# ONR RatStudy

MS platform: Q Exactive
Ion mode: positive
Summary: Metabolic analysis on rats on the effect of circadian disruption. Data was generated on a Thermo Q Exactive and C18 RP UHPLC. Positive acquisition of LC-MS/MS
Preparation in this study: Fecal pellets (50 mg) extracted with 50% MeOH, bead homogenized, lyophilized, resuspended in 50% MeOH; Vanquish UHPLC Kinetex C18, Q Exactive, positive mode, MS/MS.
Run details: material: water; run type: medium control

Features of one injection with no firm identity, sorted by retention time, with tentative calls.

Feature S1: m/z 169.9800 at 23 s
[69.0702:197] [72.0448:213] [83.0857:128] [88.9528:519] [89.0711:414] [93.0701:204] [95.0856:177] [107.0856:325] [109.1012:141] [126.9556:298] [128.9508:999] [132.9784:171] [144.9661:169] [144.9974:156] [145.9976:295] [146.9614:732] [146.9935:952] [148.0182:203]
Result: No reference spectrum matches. No formula scored well.

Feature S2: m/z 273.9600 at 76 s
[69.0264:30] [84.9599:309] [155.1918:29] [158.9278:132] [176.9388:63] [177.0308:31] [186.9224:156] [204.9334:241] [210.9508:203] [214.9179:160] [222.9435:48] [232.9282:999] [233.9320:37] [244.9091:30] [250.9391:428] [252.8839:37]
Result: Likely inorganic or metal-containing ion. Estimated probability 0.80.

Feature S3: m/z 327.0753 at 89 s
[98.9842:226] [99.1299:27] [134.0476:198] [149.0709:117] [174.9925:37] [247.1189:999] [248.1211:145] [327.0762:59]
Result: Tentative composition C12H15N4O5S+. Estimated probability 0.68.
Peak formulas, by exact mass: 327.0762: C12H15N4O5S+ (precursor) | 247.1189: C12H15N4O2+ (SO3 lost) | 149.0709: C8H9N2O+ | 134.0476: C7H6N2O+•

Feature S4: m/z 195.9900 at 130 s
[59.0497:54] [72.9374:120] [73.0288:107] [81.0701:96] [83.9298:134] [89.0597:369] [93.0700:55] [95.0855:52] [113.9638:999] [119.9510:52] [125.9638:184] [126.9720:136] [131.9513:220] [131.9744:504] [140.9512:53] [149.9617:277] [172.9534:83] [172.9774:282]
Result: Likely inorganic or metal-containing ion. Estimated probability 0.80.

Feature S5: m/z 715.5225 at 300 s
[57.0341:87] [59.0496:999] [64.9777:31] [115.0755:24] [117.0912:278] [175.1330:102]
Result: Likely PPG (12), CC(O)COC(C)COC(C)COC(C)COC(C)COC(C)COC(C)COC(C)COC(C)COC(C)COC(C)COC(C)CO (C36H74O13, [M+H]+). Likely class: Organooxygen compounds. Estimated probability 0.87.
Peak formulas, by exact mass: 175.1330: C9H19O3+ | 117.0912: C6H13O2+ | 59.0496: C3H7O+ | 57.0341: C3H5O+
Candidates for C36H74O13 [M+H]+, with the chance of each: PPG (12), CC(O)COC(C)COC(C)COC(C)COC(C)COC(C)COC(C)COC(C)COC(C)COC(C)COC(C)COC(C)CO 0.87 | not listed 0.13

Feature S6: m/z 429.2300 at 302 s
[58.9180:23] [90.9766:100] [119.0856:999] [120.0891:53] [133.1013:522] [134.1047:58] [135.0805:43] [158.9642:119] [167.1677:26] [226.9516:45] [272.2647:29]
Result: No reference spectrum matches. No formula scored well. Fragments with one fitting formula: 133.1013 C10H13+, 119.0856 C9H11+.

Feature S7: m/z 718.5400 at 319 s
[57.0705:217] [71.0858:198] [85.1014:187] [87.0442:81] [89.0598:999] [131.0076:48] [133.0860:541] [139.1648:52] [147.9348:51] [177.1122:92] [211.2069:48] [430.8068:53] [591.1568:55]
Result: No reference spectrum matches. Candidate ion formulas, none certain: C39H77NO8P+ (77% of fragment height). If right, neutral C39H76NO8P, [M+H]+. Assuming C39H77NO8P+: peaks explained: 211.2069 C14H27O+, 87.0442 C4H7O2+, 85.1014 C6H13+, 71.0858 C5H11+, 57.0705 C4H9+.

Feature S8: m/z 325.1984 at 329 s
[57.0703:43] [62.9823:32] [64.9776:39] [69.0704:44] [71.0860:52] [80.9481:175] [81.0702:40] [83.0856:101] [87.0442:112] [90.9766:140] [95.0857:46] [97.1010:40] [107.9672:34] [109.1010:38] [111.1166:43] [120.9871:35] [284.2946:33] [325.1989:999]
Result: The ion is C16H30NaO5+. Another ion of the same compound would help confirm this. Estimated probability 0.91.
Peak formulas, by exact mass: 325.1989: C16H30NaO5+ (precursor) | 111.1166: C8H15+ | 109.1010: C8H13+ | 97.1010: C7H13+ | 95.0857: C7H11+ | 87.0442: C4H7O2+ | 83.0856: C6H11+ | 81.0702: C6H9+ | 71.0860: C5H11+ | 69.0704: C5H9+ | 57.0703: C4H9+

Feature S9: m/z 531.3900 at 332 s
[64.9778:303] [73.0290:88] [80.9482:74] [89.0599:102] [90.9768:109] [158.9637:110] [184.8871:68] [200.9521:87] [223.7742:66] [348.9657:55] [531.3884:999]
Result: Tentative composition C27H56NaO8+. Another ion of the same compound would help confirm this.

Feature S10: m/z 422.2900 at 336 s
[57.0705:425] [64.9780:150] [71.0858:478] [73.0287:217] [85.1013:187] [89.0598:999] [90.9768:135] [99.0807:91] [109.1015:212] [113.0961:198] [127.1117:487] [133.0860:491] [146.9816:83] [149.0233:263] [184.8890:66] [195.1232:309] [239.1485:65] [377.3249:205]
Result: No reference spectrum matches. Candidate ion formulas, none certain: C24H40NO5+ (73% of fragment height). Assuming C24H40NO5+: peaks explained: 195.1232 C8H19O5+, 149.0233 C8H5O3+, 127.1117 C8H15O+, 113.0961 C7H13O+, 109.1015 C8H13+, 99.0807 C6H11O+, 85.1013 C6H13+, 73.0287 C3H5O2+, 71.0858 C5H11+, 57.0705 C4H9+.

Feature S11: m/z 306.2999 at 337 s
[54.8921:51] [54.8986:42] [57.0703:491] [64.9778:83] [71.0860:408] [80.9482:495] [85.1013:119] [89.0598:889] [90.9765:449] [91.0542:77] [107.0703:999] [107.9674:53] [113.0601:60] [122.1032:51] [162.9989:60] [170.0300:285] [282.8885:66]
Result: Tentatively 2-(2-tridecoxyethoxy)ethanol, CCCCCCCCCCCCCOCCOCCO or a related isomer (C17H36O3, [M+NH4]+). Estimated probability 0.61.
Peak formulas, by exact mass: 107.0703: C4H11O3+ | 85.1013: C6H13+ | 71.0860: C5H11+ | 57.0703: C4H9+
Candidates for C17H36O3 [M+NH4]+, with the chance of each: 2-(2-tridecoxyethoxy)ethanol, CCCCCCCCCCCCCOCCOCCO 0.61 | not listed 0.39

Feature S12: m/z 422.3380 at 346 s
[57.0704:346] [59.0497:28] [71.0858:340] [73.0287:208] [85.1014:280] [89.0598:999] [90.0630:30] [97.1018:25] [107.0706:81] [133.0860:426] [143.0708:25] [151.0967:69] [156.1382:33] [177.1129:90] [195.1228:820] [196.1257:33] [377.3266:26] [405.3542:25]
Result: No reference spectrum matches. No formula scored well. Fragments with one fitting formula: 107.0706 C4H11O3+, 89.0598 C4H9O2+, 85.1014 C6H13+, 73.0287 C3H5O2+, 71.0858 C5H11+, 57.0704 C4H9+. Possible markers: 89.0598 (polyethylene glycol unit).

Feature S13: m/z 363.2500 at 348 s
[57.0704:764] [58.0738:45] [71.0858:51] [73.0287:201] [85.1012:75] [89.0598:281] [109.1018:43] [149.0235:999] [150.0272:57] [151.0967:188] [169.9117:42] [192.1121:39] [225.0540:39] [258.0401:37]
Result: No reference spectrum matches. No formula scored well. Fragments with one fitting formula: 89.0598 C4H9O2+, 85.1012 C6H13+, 73.0287 C3H5O2+, 71.0858 C5H11+, 57.0704 C4H9+. Possible markers: 89.0598 (polyethylene glycol unit).

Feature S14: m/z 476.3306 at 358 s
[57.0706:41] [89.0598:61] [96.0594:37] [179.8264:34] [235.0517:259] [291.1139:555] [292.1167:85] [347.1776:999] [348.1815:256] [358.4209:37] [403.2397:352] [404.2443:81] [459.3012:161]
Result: [M+NH4]+ of C28H43O3P; best candidate, uncertain: bis(2,4-ditert-butylphenyl) hydrogen phosphite, CC(C)(C)c1ccc(OP(O)Oc2ccc(C(C)(C)C)cc2C(C)(C)C)c(C(C)(C)C)c1. Likely class: Benzene and substituted derivatives. Estimated probability 0.59.
Peak formulas, by exact mass: 459.3012: C28H44O3P+ (NH3 lost) | 403.2397: C24H36O3P+ (C4H11N lost) | 347.1776: C20H28O3P+ | 291.1139: C16H20O3P+ | 235.0517: C12H12O3P+ | 57.0706: C4H9+
Candidates for C28H43O3P [M+NH4]+, with the chance of each: bis(2,4-ditert-butylphenyl) hydrogen phosphite, CC(C)(C)c1ccc(OP(O)Oc2ccc(C(C)(C)C)cc2C(C)(C)C)c(C(C)(C)C)c1 0.59 | not listed 0.41

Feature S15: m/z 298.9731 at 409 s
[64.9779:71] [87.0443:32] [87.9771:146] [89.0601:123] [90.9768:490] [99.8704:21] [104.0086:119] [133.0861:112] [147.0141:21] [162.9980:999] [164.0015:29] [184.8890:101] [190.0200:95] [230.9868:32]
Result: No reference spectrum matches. No formula scored well. Fragments with one fitting formula: 89.0601 C4H9O2+.

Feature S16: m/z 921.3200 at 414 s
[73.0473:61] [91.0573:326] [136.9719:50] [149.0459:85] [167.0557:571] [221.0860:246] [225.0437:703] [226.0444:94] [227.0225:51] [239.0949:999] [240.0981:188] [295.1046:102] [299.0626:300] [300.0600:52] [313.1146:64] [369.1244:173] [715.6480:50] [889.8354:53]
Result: Likely siloxane background ion. Estimated probability 0.95.

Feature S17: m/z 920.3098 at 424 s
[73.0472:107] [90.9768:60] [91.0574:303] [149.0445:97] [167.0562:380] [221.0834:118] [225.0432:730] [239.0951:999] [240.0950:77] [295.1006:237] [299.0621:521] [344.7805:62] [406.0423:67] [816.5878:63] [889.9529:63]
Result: Likely siloxane background ion. Estimated probability 0.95.

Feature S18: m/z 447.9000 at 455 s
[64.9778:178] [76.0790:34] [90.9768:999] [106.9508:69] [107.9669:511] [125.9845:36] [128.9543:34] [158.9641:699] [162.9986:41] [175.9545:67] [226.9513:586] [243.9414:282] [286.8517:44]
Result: Likely inorganic or metal-containing ion. Estimated probability 0.80.
